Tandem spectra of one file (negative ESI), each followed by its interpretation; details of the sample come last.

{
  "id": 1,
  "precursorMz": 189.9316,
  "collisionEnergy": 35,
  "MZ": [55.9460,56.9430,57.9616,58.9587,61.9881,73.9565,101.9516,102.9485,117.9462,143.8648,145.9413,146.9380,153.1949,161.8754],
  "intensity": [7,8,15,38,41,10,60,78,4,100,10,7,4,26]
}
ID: Likely inorganic or metal-containing ion. (p = 0.80) The spectrum may be mixed. Eluted at 6 s.

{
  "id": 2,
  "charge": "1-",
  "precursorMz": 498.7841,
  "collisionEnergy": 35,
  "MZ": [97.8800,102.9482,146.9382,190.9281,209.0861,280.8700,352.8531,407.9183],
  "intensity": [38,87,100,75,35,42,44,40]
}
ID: Likely inorganic or metal-containing ion. (p = 0.80). Eluted at 6 s.

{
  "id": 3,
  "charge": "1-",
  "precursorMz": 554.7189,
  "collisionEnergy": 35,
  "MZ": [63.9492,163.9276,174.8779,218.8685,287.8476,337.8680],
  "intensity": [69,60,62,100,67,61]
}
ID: Likely inorganic or metal-containing ion. (p = 0.65). Eluted at 6 s.

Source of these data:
Species: Vibrio cholerae
Acquired on: Thermo Fusion Orbitrap
Sample: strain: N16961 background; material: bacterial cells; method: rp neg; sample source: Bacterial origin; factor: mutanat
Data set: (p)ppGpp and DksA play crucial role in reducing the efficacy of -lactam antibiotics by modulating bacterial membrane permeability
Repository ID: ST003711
